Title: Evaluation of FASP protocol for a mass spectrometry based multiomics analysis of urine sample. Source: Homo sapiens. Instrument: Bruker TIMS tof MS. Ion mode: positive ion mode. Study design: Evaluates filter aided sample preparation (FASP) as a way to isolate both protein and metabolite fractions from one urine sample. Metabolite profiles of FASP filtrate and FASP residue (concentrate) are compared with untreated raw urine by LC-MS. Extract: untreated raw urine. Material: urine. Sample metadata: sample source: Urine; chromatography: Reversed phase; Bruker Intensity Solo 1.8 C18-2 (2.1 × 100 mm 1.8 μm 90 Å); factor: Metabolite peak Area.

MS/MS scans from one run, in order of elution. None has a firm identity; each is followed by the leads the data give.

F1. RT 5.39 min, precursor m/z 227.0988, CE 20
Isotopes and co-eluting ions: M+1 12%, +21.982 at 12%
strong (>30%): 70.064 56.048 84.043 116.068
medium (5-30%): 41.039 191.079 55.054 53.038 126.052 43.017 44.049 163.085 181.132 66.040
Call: C10H15N2O4+; most likely C10H14N2O4 as [M+H]+. No structure assigned. Likely class: Carboxylic acids and derivatives.
Assigned peaks: m/z 191.079 C10H11N2O2+ loss of 2 H2O | m/z 163.085 C9H11N2O+ loss of CH2O2 + H2O | m/z 126.052 C6H8NO2+ | m/z 84.043 C4H6NO+ | m/z 70.064 C4H8N+ | m/z 56.048 C3H6N+ | m/z 55.054 C4H7+ | m/z 53.038 C4H5+ | m/z 44.049 C2H6N+ | m/z 43.017 C2H3O+ | m/z 41.039 C3H5+

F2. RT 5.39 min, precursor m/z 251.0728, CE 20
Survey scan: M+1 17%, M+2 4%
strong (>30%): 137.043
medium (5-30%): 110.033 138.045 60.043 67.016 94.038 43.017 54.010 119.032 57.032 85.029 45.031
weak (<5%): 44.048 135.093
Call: C10H11N4O4+; most likely C10H10N4O4 as [M+H]+. No structure assigned. A better scan would help confirm this.
Assigned peaks: m/z 135.093 C8H11N2+ | m/z 119.032 C4H7O4+ | m/z 110.033 C4H4N3O+ | m/z 94.038 C4H4N3+ | m/z 85.029 C4H5O2+ | m/z 44.048 C2H6N+ | m/z 43.017 C2H3O+
Ranked candidates for C10H10N4O4 [M+H]+: O=c1[nH]cnc2c1ncn2C1OC(CO)=CC1O 14% | O=c1[nH]cnc2c1ncn2C1OC(CO)C2OC21 5% | O=c1[nH]cnc2c1ncn2C1C=C(O)C(CO)O1 (in silico) 4% | something else 77%

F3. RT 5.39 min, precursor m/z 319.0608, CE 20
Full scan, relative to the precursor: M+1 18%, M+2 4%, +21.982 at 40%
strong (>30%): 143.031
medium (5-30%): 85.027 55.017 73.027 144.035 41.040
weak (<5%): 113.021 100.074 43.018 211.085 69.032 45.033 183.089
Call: C12H15O10+; most likely C12H14O10 as [M+H]+. No structure assigned. A better scan would help confirm this.
Assigned peaks: m/z 143.031 C6H7O4+ | m/z 113.021 C5H5O3+ | m/z 85.027 C4H5O2+ | m/z 73.027 C3H5O2+ | m/z 55.017 C3H3O+ | m/z 43.018 C2H3O+ | m/z 41.040 C3H5+

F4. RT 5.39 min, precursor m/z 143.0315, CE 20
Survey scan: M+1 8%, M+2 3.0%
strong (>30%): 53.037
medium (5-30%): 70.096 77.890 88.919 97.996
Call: Composition C6H7O4+; not identified further. A better scan would help confirm this.
Assigned peaks: m/z 53.037 C4H5+ loss of C2H2O4

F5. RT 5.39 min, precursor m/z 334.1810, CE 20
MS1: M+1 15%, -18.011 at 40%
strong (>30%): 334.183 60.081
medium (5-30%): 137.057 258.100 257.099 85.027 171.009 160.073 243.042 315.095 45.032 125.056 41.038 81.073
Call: By mass alone: 60.081 C3H10N+, 45.032 C2H5O+, 41.038 C3H5+.

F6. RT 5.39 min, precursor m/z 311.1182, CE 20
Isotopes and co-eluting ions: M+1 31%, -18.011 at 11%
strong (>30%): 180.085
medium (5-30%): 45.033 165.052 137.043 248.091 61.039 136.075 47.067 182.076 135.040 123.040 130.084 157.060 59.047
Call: Best ion formula, uncertain: C12H20N2NaO6+. The call may need more than this one scan.
Assigned peaks: m/z 248.091 C11H15NNaO4+ loss of CH5NO2 | m/z 182.076 C7H13NNaO3+ | m/z 180.085 C6H14NO5+ | m/z 157.060 C6H9N2O3+ | m/z 137.043 C4H9O5+ | m/z 136.075 C8H10NO+ | m/z 130.084 C6H12NO2+ | m/z 45.033 C2H5O+
Ranked candidates for C12H20N2O6 [M+Na]+: CC(=O)NC(CCC(=O)NC(C(=O)O)C(C)C)C(=O)O (in silico) 10% | CCCC(NC(=O)CCC(NC(C)=O)C(=O)O)C(=O)O 5% | something else 85%

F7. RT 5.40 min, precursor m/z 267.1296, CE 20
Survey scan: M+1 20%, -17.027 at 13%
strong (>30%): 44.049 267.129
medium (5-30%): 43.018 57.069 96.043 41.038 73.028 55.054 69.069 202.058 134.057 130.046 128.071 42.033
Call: By mass alone: 73.028 C3H5O2+, 69.069 C5H9+, 57.069 C4H9+, 55.054 C4H7+, 44.049 C2H6N+, 43.018 C2H3O+, 42.033 C2H4N+, 41.038 C3H5+. Tentative formulas, best first: C13H19N2O4+ 0.34.

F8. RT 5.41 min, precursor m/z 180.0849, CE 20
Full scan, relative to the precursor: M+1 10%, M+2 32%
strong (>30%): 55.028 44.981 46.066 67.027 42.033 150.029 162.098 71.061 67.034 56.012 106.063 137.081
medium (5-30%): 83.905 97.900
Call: Neutral losses: HNCO to 137.081. By mass alone: 71.061 C3H7N2+, 67.027 C3H3N2+, 55.028 C2H3N2+, 42.033 C2H4N+.
